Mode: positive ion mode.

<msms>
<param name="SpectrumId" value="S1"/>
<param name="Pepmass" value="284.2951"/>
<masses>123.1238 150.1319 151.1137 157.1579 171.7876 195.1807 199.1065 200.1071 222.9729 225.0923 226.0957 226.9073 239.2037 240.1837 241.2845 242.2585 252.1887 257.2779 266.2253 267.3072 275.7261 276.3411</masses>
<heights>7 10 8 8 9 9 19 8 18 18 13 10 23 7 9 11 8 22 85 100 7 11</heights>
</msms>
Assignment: Ion formula probably C18H38NO+. It comes off at 31.7 min.

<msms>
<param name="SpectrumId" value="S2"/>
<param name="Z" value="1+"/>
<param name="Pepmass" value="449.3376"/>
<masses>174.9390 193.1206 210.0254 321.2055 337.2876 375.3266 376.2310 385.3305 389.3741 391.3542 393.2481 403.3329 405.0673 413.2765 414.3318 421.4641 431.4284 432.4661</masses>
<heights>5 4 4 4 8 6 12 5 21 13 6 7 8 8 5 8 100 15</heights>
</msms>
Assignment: Ion formula probably C26H45N2O4+. A better scan would help confirm this. Much of the strong signal is not assigned to this ion. It comes off at 32.4 min.

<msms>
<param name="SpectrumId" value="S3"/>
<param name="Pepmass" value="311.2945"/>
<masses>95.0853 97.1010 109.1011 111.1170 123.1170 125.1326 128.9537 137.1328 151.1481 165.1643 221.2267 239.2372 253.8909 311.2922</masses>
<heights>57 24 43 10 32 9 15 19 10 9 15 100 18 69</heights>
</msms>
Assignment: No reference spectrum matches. Candidate ion formulas, none certain: C20H39O2+ 0.82. If right, neutral C20H38O2, [M+H]+. If C20H39O2+: peaks explained: 239.2372 C16H31O+, 221.2267 C16H29+, 165.1643 C12H21+, 151.1481 C11H19+, 137.1328 C10H17+, 125.1326 C9H17+, 123.1170 C9H15+, 111.1170 C8H15+, 109.1011 C8H13+, 97.1010 C7H13+, 95.0853 C7H11+. It comes off at 32.1 min.

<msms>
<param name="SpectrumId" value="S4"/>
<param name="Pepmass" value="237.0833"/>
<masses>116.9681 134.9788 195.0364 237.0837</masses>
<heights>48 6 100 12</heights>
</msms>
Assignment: Probably not a sample metabolite as such: calcium adduct ion, CaC8H21O3S+. Estimated probability 0.93. It comes off at 32.8 min.

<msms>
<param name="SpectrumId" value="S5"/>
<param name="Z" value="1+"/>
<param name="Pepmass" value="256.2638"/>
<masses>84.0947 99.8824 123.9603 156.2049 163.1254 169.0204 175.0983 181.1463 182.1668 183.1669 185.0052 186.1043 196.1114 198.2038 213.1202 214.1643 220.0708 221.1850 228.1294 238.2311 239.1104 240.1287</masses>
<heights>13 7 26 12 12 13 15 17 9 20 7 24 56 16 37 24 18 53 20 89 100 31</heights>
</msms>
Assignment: Ion formula probably C16H34NO+. A better scan would help confirm this. It comes off at 32.3 min.

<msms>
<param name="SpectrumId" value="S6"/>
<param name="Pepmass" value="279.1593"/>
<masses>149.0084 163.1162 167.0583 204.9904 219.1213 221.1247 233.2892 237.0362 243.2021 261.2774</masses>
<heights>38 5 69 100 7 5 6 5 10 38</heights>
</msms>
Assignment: Ion formula C16H23O4+; adduct and structure open. A better scan would help confirm this. Much of the strong signal is not assigned to this ion. It comes off at 32.9 min.

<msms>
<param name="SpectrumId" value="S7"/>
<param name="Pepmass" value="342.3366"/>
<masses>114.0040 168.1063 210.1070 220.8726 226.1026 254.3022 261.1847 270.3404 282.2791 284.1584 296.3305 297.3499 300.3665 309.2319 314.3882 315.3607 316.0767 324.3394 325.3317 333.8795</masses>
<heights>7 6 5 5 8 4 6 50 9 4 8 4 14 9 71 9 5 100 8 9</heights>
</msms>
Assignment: Ion formula probably C21H44NO2+. Much of the strong signal is not assigned to this ion. It comes off at 32.3 min.

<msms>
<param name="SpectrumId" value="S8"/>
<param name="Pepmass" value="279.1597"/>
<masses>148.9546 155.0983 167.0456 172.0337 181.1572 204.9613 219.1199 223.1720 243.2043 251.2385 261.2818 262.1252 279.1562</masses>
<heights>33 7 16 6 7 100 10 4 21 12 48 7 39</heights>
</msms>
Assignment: Ion formula C16H23O4+; adduct and structure open. A better scan would help confirm this. Much of the strong signal is not assigned to this ion. It comes off at 31.9 min.

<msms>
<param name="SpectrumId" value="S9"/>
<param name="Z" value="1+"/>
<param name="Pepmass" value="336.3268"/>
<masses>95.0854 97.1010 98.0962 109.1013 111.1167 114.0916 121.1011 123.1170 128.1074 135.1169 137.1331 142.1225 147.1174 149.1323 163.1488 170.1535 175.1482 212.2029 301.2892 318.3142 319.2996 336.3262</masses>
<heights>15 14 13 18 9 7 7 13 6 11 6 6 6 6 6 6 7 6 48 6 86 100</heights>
<assignment>"C7H11+" "C7H13+" "C6H12N+" "C8H13+" "C8H15+" "C6H12NO+" "C9H13+" "C9H15+" "C7H14NO+" "C10H15+" "C10H17+" "C8H16NO+" "C11H15+" "C11H17+" "C12H19+" "C10H20NO+" "C13H19+" "" "C22H37+ loss of H2O + NH3" "" "C22H39O+ loss of NH3" "C22H42NO+ (precursor)"</assignment>
</msms>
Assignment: Tentatively the lipid FA 22:2 amide (C22H41NO, [M+H]+). Estimated probability 0.80. It comes off at 31.9 min.

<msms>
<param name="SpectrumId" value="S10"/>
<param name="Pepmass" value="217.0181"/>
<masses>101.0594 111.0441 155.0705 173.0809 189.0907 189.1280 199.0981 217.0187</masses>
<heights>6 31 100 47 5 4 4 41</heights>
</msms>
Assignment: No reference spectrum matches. Formula: undetermined. Small ions: 111.0441 C6H7O2+. It comes off at 32.7 min.

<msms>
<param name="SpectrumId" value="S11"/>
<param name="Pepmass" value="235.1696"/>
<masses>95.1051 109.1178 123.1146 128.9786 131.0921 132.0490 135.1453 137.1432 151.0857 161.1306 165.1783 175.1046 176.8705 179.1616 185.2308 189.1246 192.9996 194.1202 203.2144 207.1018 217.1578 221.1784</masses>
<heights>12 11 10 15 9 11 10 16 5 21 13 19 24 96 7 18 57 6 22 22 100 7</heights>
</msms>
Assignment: Ion formula probably C15H23O2+. Much of the strong signal is not assigned to this ion. It comes off at 32.2 min.

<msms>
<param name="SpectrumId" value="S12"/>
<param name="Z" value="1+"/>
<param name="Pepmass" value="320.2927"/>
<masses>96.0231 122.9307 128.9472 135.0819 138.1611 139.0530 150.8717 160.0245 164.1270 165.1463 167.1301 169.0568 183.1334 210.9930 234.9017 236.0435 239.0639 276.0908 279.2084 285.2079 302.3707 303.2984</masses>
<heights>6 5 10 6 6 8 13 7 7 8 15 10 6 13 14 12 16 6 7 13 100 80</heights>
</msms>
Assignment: Ion formula probably C19H39NNaO+. This ion alone may not settle the call. It comes off at 31.8 min.

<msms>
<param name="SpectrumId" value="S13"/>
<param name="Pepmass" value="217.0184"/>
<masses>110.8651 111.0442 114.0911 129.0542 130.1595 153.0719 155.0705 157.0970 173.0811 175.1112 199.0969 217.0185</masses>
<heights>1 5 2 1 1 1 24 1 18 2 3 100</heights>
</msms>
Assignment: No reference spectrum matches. Formula: undetermined. Small ions: 111.0442 C6H7O2+. It comes off at 31.5 min.

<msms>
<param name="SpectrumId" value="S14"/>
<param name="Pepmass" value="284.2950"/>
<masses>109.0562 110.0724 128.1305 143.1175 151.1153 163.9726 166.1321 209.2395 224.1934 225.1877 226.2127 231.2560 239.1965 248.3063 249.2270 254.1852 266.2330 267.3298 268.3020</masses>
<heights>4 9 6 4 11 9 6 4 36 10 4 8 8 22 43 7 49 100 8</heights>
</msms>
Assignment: Ion formula probably C18H38NO+. It comes off at 32.9 min.

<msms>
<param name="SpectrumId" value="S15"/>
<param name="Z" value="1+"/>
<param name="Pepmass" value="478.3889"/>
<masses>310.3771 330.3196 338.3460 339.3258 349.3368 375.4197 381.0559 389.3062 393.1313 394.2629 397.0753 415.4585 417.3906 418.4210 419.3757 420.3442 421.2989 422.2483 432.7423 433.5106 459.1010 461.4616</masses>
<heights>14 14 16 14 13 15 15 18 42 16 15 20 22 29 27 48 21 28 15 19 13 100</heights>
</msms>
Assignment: Ion formula probably C29H52NO4+. Much of the strong signal is not assigned to this ion. It comes off at 32.5 min.

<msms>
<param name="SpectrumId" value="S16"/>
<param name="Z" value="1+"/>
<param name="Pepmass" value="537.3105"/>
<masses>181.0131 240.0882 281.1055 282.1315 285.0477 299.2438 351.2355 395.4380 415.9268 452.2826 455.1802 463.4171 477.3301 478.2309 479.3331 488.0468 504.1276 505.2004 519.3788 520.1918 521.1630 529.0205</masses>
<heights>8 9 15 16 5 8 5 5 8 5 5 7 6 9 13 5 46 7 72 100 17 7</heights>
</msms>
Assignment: Ion formula probably C31H47NaO4P+. This ion alone may not settle the call. It comes off at 31.8 min.

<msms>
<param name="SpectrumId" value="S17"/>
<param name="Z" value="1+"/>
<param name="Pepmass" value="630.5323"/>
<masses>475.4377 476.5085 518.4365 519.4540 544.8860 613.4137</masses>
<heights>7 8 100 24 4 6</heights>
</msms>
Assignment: Likely inorganic or metal-containing ion. A better scan would help confirm this. Estimated probability 0.65. It comes off at 33.0 min.

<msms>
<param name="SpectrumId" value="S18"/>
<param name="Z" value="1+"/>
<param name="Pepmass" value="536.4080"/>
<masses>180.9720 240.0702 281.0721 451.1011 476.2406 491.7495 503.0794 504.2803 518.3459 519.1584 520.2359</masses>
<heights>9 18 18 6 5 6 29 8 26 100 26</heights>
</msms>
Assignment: Ion formula C28H59NO6P+; adduct and structure open. A better scan would help confirm this. It comes off at 32.0 min.

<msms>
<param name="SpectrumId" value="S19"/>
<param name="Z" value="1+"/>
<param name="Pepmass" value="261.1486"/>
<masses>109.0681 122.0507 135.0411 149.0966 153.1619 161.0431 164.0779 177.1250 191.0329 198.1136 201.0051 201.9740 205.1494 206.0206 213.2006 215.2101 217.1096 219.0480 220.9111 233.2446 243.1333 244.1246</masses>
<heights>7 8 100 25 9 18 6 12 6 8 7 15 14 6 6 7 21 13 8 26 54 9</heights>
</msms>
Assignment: Ion formula probably C16H21O3+. A better scan would help confirm this. Much of the strong signal is not assigned to this ion. It comes off at 32.4 min.

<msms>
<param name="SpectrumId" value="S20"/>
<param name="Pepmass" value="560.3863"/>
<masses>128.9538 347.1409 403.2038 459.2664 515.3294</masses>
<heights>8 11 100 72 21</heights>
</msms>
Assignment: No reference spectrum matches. Candidate ion formulas, none certain: C33H55NO4P+ 0.87. If right, neutral C33H54NO4P, [M+H]+. If C33H55NO4P+: assigned ions: 515.3294 C31H48O4P+, 459.2664 C27H40O4P+, 403.2038 C23H32O4P+, 347.1409 C19H24O4P+. Losses from the precursor: C2H7N to 515.3294. It comes off at 31.8 min.

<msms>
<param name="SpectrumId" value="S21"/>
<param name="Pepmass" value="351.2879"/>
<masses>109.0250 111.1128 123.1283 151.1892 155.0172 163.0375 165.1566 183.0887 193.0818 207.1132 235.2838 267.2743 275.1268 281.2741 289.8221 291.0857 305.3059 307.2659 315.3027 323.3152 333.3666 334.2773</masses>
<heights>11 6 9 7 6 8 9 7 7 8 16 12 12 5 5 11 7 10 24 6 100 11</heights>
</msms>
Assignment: Ion formula probably C20H40NaO3+. This ion alone may not settle the call. Much of the strong signal is not assigned to this ion. It comes off at 32.1 min.

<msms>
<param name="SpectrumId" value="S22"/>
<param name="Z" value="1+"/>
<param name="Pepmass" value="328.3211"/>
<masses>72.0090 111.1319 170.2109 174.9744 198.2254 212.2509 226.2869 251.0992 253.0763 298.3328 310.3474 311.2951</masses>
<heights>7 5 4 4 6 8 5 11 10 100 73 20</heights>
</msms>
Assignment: Ion formula probably C20H42NO2+. It comes off at 32.7 min.

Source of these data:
Species: Homo sapiens
Acquired on: LTQ Orbitrap Velos
Preparation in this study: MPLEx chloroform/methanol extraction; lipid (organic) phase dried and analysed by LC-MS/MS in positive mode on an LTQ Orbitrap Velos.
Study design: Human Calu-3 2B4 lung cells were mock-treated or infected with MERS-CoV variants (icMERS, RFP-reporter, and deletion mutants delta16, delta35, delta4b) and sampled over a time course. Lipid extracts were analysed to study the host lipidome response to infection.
Time: 0 hours
Method: lipidomics, positive mode
Treatment: MERS-CoV delta16 mutant infection
Material: Calu-3 2B4 cells
Title: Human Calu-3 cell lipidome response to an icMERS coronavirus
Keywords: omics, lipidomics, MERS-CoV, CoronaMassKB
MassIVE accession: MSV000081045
